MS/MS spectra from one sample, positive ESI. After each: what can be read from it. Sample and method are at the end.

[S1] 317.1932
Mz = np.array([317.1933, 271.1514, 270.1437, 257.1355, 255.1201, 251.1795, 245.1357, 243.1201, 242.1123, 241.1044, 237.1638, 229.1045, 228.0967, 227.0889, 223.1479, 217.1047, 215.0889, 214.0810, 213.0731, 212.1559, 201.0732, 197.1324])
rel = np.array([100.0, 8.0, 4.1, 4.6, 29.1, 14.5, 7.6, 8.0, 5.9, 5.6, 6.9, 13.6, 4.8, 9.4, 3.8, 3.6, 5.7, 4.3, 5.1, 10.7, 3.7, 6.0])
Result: Mass differences fit C2H6O to 271.1514. Formula candidates: C20H29OS+ (86% of fragment height). If C20H29OS+: main product ions: 271.1514 C18H23S+, 257.1355 C17H21S+, 255.1201 C17H19S+, 251.1795 C19H23+, 245.1357 C16H21S+, 243.1201 C16H19S+, 237.1638 C18H21+, 229.1045 C15H17S+, 223.1479 C17H19+, 217.1047 C14H17S+, 215.0889 C14H15S+, 201.0732 C13H13S+, 197.1324 C15H17+. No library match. Observed at 639 s.

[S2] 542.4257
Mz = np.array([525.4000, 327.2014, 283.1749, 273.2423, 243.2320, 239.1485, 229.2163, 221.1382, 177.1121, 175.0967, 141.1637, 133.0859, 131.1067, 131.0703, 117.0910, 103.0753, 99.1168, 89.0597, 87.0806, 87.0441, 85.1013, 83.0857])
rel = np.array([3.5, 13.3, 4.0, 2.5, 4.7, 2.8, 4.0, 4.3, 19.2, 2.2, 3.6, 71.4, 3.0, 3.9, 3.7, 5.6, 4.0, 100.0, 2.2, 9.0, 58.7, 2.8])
annotation = ["", "C14H31O8+", "", "", "C15H31O2+", "", "C14H29O2+", "C10H21O5+", "C8H17O4+", "", "", "C6H13O3+", "", "", "", "C5H11O2+", "", "C4H9O2+", "", "C4H7O2+", "C6H13+", ""]
Result: Tentatively CCCCCCCCCCCOCCOCCOCCOCCOCCOCCOCCOCCO or a related isomer (C27H56O9, [M+NH4]+). Likely class: Organooxygen compounds. Confidence 0.50. Observed at 639 s.

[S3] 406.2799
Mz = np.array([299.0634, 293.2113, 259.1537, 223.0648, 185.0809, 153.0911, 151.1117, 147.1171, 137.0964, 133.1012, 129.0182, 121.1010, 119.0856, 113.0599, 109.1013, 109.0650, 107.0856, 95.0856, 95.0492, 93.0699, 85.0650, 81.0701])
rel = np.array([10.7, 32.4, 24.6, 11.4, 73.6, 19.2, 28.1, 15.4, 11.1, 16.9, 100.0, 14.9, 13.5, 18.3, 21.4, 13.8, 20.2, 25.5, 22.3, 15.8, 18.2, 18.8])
annotation = ["", "C18H29O3+", "C13H23O5+", "", "C9H13O4+", "C9H13O2+", "C10H15O+", "C11H15+", "C9H13O+", "C10H13+", "C5H5O4+", "C9H13+", "C9H11+", "C6H9O2+", "C8H13+", "C7H9O+", "C8H11+", "C7H11+", "C6H7O+", "C7H9+", "C5H9O+", "C6H9+"]
Result: Ion C20H40NO7+, likely [M+NH4]+ of C20H36O7; structure open. A better scan would help confirm this. Confidence 0.80. Observed at 640 s.

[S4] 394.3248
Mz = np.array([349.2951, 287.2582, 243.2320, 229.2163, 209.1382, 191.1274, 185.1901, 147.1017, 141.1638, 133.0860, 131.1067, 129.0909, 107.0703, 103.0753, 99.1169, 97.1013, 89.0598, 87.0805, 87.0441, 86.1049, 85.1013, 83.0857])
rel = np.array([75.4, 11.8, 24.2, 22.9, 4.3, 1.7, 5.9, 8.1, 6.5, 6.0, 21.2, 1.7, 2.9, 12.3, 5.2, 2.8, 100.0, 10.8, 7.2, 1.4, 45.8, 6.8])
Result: Best ion formula, uncertain: C21H45O6+. What was isolated is the M+1 isotope of that ion. Confidence 0.51. Observed at 641 s.

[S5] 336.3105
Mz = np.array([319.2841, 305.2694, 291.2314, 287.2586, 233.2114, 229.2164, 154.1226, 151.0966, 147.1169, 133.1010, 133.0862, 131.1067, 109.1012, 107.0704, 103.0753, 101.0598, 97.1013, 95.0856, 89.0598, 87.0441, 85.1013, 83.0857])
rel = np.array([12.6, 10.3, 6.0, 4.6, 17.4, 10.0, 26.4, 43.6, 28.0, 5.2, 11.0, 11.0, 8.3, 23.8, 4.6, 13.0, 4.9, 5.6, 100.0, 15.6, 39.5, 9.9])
annotation = ["C18H39O4+ loss of NH3", "C17H37O4+ loss of CH5N", "", "C17H35O3+ loss of CH7NO", "C13H29O3+", "", "C9H16NO+", "C6H15O4+", "C11H15+", "C10H13+", "", "C7H15O2+", "C8H13+", "C4H11O3+", "C5H11O2+", "C5H9O2+", "C7H13+", "C7H11+", "", "C4H7O2+", "C6H13+", "C6H11+"]
Result: Best ion formula, uncertain: C18H42NO4+. Confidence 0.57. Observed at 641 s.

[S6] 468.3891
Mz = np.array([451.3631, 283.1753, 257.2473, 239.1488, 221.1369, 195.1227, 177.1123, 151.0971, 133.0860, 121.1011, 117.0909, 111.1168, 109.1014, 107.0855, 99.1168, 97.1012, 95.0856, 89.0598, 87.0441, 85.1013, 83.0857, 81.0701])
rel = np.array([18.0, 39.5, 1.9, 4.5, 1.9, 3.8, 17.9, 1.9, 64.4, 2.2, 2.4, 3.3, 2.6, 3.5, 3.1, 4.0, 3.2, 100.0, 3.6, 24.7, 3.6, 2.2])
annotation = ["C24H51O7+ loss of NH3", "C12H27O7+", "", "C10H23O6+", "", "", "", "", "", "", "", "", "", "", "", "", "", "", "", "C6H13+", "", ""]
Result: Ion C24H54NO7+, likely [M+NH4]+ of C24H50O7; structure open. Likely class: Organooxygen compounds. Confidence 0.82. Observed at 642 s.
Ranked candidates for C24H50O7 [M+NH4]+: Hexaethylene glycol monododecyl ether, CCCCCCCCCCCCOCCOCCOCCOCCOCCOCCO (0.38); CCCCCCCCCCC(C)OCCOCCOCCOCCOCCOCCO (in silico) (0.05); none of these (0.57)

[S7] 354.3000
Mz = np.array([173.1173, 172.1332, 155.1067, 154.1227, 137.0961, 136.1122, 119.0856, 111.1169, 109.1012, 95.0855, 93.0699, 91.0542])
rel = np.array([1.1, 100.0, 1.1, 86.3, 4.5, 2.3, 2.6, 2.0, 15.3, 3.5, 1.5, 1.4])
annotation = ["", "C9H18NO2+", "", "C9H16NO+", "C9H13O+", "", "", "", "C8H13+", "", "", ""]
Result: Tentatively 2-[1-[(dodecanoylamino)methyl]cyclohexyl]acetic acid, CCCCCCCCCCCC(=O)NCC1(CC(=O)O)CCCCC1 or a related isomer (C21H39NO3, [M+H]+). Confidence 0.50. Observed at 642 s.
Ranked candidates for C21H39NO3 [M+H]+: 2-[1-[(dodecanoylamino)methyl]cyclohexyl]acetic acid, CCCCCCCCCCCC(=O)NCC1(CC(=O)O)CCCCC1 (0.50); none of these (0.50)

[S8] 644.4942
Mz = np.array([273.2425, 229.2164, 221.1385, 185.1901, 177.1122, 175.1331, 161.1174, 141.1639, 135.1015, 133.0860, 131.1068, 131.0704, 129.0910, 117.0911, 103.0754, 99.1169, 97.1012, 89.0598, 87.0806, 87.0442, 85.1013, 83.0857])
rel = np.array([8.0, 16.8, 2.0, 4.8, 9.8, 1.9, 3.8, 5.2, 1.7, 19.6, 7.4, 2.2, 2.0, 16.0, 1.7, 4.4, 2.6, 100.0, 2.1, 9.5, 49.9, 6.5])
annotation = ["C16H33O3+", "C14H29O2+", "", "C12H25O+", "C8H17O4+", "", "", "C10H21+", "", "C6H13O3+", "C7H15O2+", "", "", "C6H13O2+", "", "C7H15+", "", "C4H9O2+", "", "C4H7O2+", "C6H13+", "C6H11+"]
Result: Tentatively CCCCCCCCCCCCOCCOCCOCCOCCOCCOCCOCCOCCOCCOCCO or a related isomer (C32H66O11, [M+NH4]+). Confidence 0.52. Observed at 643 s.

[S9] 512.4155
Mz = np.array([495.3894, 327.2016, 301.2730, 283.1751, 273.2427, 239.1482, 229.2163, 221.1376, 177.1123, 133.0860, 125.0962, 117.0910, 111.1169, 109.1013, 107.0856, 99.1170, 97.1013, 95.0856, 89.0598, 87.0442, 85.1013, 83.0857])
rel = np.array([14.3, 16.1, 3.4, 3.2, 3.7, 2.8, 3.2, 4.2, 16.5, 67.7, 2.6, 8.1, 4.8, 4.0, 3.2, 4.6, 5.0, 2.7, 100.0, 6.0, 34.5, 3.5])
annotation = ["C26H55O8+ loss of NH3", "C14H31O8+", "", "", "", "", "", "C10H21O5+", "C8H17O4+", "C6H13O3+", "", "C6H13O2+", "C8H15+", "C8H13+", "", "C7H15+", "C7H13+", "", "C4H9O2+", "C4H7O2+", "C6H13+", ""]
Result: Tentatively Dodecylheptaglycol, CCCCCCCCCCCCOCCOCCOCCOCCOCCOCCOCCO or a related isomer (C26H54O8, [M+NH4]+). Confidence 0.69. Observed at 643 s.
Ranked candidates for C26H54O8 [M+NH4]+: Dodecylheptaglycol, CCCCCCCCCCCCOCCOCCOCCOCCOCCOCCOCCO (0.69); none of these (0.31)

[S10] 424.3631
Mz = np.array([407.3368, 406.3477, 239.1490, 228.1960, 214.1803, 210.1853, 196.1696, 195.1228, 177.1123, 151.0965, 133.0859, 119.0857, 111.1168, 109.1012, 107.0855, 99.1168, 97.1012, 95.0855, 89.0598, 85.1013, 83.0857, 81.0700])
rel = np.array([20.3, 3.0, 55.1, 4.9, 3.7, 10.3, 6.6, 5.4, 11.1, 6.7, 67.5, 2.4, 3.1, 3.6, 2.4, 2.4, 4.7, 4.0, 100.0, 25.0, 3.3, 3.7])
annotation = ["C22H47O6+ loss of NH3", "", "C10H23O6+", "C13H26NO2+", "", "C13H24NO+", "C12H22NO+", "C8H19O5+", "", "C6H15O4+", "", "", "", "", "", "", "C7H13+", "C7H11+", "", "C6H13+", "", ""]
Result: Likely Laureth-5, CCCCCCCCCCCCOCCOCCOCCOCCOCCO or a close isomer (C22H46O6, [M+NH4]+). Likely class: Organooxygen compounds. Confidence 0.80. Observed at 643 s.
Ranked candidates for C22H46O6 [M+NH4]+: Laureth-5, CCCCCCCCCCCCOCCOCCOCCOCCOCCO (0.80); none of these (0.20)

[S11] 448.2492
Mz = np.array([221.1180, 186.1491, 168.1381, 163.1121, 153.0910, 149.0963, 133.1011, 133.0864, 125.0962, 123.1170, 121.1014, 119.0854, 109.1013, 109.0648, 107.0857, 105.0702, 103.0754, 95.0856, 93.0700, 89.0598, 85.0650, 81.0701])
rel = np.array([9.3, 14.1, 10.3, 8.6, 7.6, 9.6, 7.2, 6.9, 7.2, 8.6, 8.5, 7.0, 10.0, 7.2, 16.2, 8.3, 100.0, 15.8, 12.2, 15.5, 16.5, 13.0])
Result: Fragments with one fitting formula: 168.1381 C10H18NO+, 163.1121 C11H15O+, 153.0910 C9H13O2+, 149.0963 C10H13O+, 133.1011 C10H13+, 133.0864 C6H13O3+, 125.0962 C8H13O+, 123.1170 C9H15+, 121.1014 C9H13+, 119.0854 C9H11+, 109.1013 C8H13+, 109.0648 C7H9O+, 107.0857 C8H11+, 105.0702 C8H9+, 103.0754 C5H11O2+, 95.0856 C7H11+, 93.0700 C7H9+, 89.0598 C4H9O2+, 85.0650 C5H9O+, 81.0701 C6H9+. Formula candidates: C28H34NO4+ (96% of fragment height). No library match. Observed at 644 s.

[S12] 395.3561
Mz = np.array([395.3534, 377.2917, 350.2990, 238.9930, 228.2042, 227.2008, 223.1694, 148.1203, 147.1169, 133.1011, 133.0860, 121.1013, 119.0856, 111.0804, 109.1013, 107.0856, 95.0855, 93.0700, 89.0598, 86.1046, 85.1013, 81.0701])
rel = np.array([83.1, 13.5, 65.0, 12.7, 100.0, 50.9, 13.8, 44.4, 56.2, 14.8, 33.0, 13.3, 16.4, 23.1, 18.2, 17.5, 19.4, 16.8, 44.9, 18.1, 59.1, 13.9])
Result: Ion C21H48NO5+, likely [M+NH4]+ of C21H44O5; structure open. What was isolated is the M+1 isotope of that ion. Confidence 0.82. Observed at 644 s.

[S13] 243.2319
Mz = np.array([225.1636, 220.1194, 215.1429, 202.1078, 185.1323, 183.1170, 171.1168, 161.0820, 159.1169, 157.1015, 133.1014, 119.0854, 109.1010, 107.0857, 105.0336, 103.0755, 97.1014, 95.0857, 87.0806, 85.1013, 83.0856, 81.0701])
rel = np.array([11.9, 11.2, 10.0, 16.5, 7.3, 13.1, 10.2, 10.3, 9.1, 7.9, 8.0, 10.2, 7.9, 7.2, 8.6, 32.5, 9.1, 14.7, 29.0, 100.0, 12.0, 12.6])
annotation = ["", "", "", "", "", "", "", "", "", "", "", "", "C8H13+", "C8H11+", "", "C5H11O2+", "C7H13+", "C7H11+", "C5H11O+", "C6H13+", "C6H11+", "C6H9+"]
Result: Ion C15H31O2+, likely [M+H]+ of C15H30O2; structure open. Confidence 0.81. Observed at 644 s.

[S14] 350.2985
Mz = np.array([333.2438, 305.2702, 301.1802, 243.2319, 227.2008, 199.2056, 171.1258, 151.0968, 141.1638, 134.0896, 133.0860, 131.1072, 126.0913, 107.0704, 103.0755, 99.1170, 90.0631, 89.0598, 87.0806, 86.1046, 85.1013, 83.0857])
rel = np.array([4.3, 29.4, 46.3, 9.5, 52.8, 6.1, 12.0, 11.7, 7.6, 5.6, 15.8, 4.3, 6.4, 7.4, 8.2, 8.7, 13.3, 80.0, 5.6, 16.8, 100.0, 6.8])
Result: Ion C19H41O5+, likely [M+H]+ of C19H40O5; structure open. Likely class: Organooxygen compounds. What was isolated is the M+1 isotope of that ion. Confidence 0.89. Observed at 645 s.

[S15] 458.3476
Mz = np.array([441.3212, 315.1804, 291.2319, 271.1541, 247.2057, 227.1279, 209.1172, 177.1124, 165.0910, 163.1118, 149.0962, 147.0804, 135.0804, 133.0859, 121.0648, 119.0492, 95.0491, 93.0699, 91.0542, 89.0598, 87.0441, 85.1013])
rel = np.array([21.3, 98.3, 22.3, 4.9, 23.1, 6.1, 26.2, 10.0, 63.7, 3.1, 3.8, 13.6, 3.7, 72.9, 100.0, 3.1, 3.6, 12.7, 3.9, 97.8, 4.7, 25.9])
annotation = ["C25H45O6+ loss of NH3", "C16H27O6+", "", "C14H23O5+", "C17H27O+", "C12H19O4+", "C12H17O3+", "", "C10H13O2+", "", "", "C10H11O+", "", "", "C8H9O+", "", "", "C7H9+", "", "", "C4H7O2+", "C6H13+"]
Result: Tentatively CCCCCCCCCc1ccc(OCCOCCOCCOCCOCCO)cc1 or a related isomer (C25H44O6, [M+NH4]+). Likely class: Benzene and substituted derivatives. Confidence 0.51. Observed at 646 s.
Ranked candidates for C25H44O6 [M+NH4]+: CCCCCCC(C)(C)c1ccc(OCCOCCOCCOCCOCCO)cc1 (0.28); CCCCCCCCCc1ccc(OCCOCCOCCOCCOCCO)cc1 (0.14); none of these (0.58)

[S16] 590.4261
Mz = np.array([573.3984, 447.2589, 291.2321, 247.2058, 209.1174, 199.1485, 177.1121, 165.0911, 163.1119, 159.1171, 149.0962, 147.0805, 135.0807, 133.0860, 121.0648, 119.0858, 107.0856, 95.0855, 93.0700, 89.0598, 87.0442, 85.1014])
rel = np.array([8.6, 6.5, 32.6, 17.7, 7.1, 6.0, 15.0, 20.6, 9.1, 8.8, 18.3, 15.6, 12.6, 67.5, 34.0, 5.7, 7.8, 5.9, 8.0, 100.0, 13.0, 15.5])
annotation = ["C31H57O9+ loss of NH3", "C22H39O9+", "C19H31O2+", "C17H27O+", "C12H17O3+", "C15H19+", "", "C10H13O2+", "C11H15O+", "C12H15+", "C10H13O+", "C10H11O+", "C9H11O+", "", "C8H9O+", "C9H11+", "C8H11+", "C7H11+", "C7H9+", "", "C4H7O2+", "C6H13+"]
Result: Tentatively CCCCCCCCCc1ccc(OCCOCCOCCOCCOCCOCCOCCOCCO)cc1 or a related isomer (C31H56O9, [M+NH4]+). Confidence 0.52. Observed at 646 s.
Ranked candidates for C31H56O9 [M+NH4]+: CCCCCCCCCc1ccc(OCCOCCOCCOCCOCCOCCOCCOCCO)cc1 (0.30); CCCCCCC(C)(C)c1ccc(OCCOCCOCCOCCOCCOCCOCCOCCO)cc1 (0.20); none of these (0.50)

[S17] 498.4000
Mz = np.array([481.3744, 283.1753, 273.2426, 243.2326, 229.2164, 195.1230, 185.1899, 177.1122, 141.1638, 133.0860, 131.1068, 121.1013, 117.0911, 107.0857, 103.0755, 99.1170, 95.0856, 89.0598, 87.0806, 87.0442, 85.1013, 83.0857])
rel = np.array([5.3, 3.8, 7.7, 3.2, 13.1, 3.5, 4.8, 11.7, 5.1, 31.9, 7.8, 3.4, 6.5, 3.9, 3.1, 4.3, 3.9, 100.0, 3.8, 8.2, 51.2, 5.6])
annotation = ["C25H53O8+ loss of NH3", "", "C16H33O3+", "", "C14H29O2+", "", "C12H25O+", "C8H17O4+", "C10H21+", "C6H13O3+", "C7H15O2+", "", "C6H13O2+", "", "", "C7H15+", "", "C4H9O2+", "", "C4H7O2+", "C6H13+", "C6H11+"]
Result: Tentatively CCCCCCCCCCCOCCOCCOCCOCCOCCOCCOCCO or a related isomer (C25H52O8, [M+NH4]+). Likely class: Organooxygen compounds. Confidence 0.50. Observed at 647 s.

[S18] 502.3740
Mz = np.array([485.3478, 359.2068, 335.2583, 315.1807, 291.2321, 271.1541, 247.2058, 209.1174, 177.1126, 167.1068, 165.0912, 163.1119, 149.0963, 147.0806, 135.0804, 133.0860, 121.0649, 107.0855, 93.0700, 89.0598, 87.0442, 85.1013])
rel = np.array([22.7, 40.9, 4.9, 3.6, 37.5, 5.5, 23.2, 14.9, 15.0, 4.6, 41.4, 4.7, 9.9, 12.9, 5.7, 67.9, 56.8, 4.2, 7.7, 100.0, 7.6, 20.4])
annotation = ["C27H49O7+ loss of NH3", "C18H31O7+", "", "", "", "C14H23O5+", "C17H27O+", "C12H17O3+", "", "C10H15O2+", "C10H13O2+", "C11H15O+", "C10H13O+", "C10H11O+", "C9H11O+", "", "C8H9O+", "C8H11+", "C7H9+", "", "C4H7O2+", "C6H13+"]
Result: Tentatively CCCCCCCCCc1ccc(OCCOCCOCCOCCOCCOCCO)cc1 or a related isomer (C27H48O7, [M+NH4]+). Likely class: Benzene and substituted derivatives. Confidence 0.51. Observed at 647 s.
Ranked candidates for C27H48O7 [M+NH4]+: CCCCCCC(C)(C)c1ccc(OCCOCCOCCOCCOCCOCCO)cc1 (0.21); CCCCCCCCCc1ccc(OCCOCCOCCOCCOCCOCCO)cc1 (0.14); none of these (0.65)

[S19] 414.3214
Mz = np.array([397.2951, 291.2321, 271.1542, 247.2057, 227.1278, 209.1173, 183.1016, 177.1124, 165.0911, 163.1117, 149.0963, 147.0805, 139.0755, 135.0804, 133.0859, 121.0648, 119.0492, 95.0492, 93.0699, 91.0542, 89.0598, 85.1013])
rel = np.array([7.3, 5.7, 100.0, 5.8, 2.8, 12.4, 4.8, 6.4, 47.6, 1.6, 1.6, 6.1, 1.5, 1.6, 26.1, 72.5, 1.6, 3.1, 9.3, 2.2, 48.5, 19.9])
annotation = ["C23H41O5+ loss of NH3", "", "C14H23O5+", "", "", "C12H17O3+", "C10H15O3+", "", "C10H13O2+", "", "", "C10H11O+", "", "", "", "C8H9O+", "", "", "C7H9+", "", "", "C6H13+"]
Result: Ion C23H44NO5+, likely [M+NH4]+ of C23H40O5; structure open. Confidence 1.00. Observed at 647 s.
Ranked candidates for C23H40O5 [M+NH4]+: CCCCCCC(C)(C)c1ccc(OCCOCCOCCOCCO)cc1 (0.30); none of these (0.70)

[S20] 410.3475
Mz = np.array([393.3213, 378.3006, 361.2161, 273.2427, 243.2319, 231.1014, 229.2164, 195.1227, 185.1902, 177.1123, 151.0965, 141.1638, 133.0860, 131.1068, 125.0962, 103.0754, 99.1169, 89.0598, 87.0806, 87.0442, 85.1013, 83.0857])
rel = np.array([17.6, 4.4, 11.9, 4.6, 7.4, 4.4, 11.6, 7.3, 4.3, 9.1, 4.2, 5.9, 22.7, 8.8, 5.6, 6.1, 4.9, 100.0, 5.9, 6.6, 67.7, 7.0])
annotation = ["C21H45O6+ loss of NH3", "", "", "", "", "", "", "C8H19O5+", "C12H25O+", "", "C6H15O4+", "C10H21+", "", "C7H15O2+", "C8H13O+", "C5H11O2+", "C7H15+", "", "C5H11O+", "C4H7O2+", "C6H13+", "C6H11+"]
Result: Tentatively 2-[2-[2-[2-(2-undecoxyethoxy)ethoxy]ethoxy]ethoxy]ethanol, CCCCCCCCCCCOCCOCCOCCOCCOCCO or a related isomer (C21H44O6, [M+NH4]+). Confidence 0.50. Observed at 649 s.

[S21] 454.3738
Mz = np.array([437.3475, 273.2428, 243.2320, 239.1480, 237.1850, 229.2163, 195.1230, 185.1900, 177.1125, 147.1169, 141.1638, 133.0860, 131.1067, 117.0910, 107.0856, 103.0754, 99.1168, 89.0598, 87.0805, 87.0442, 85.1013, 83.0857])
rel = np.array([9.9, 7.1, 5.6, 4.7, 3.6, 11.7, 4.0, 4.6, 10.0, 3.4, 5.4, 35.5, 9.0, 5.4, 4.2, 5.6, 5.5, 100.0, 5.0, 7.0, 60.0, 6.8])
annotation = ["C23H49O7+ loss of NH3", "", "C15H31O2+", "", "", "C14H29O2+", "", "C12H25O+", "C8H17O4+", "", "C10H21+", "C6H13O3+", "C7H15O2+", "C6H13O2+", "C8H11+", "C5H11O2+", "C7H15+", "C4H9O2+", "C5H11O+", "C4H7O2+", "C6H13+", "C6H11+"]
Result: Tentatively CCCCCCCCCCCOCCOCCOCCOCCOCCOCCO or a related isomer (C23H48O7, [M+NH4]+). Confidence 0.51. Observed at 650 s.

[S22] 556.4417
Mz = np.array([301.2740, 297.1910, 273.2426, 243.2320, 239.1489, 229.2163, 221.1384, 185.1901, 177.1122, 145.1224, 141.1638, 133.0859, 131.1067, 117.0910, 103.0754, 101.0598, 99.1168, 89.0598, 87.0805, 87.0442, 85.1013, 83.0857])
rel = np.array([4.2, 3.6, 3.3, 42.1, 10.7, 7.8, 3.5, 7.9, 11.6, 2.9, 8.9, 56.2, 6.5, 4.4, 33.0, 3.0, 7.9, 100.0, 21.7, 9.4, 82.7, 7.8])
annotation = ["C18H37O3+", "", "", "C15H31O2+", "C10H23O6+", "C14H29O2+", "", "C12H25O+", "C8H17O4+", "", "C10H21+", "C6H13O3+", "C7H15O2+", "C6H13O2+", "C5H11O2+", "", "C7H15+", "C4H9O2+", "C5H11O+", "C4H7O2+", "C6H13+", "C6H11+"]
Result: Tentatively Octaethylene glycol monododecyl ether, CCCCCCCCCCCCOCCOCCOCCOCCOCCOCCOCCOCCO or a related isomer (C28H58O9, [M+NH4]+). Likely class: Organooxygen compounds. Confidence 0.52. Observed at 650 s.
Ranked candidates for C28H58O9 [M+NH4]+: CCCCCCCCCCOCC(C)OCC(C)OCCOCCOCCOCCOCCOCCO (0.30); Octaethylene glycol monododecyl ether, CCCCCCCCCCCCOCCOCCOCCOCCOCCOCCOCCOCCO (0.12); none of these (0.58)

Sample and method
Source given for the study: environmental samples
Instrument: Q Exactive
Study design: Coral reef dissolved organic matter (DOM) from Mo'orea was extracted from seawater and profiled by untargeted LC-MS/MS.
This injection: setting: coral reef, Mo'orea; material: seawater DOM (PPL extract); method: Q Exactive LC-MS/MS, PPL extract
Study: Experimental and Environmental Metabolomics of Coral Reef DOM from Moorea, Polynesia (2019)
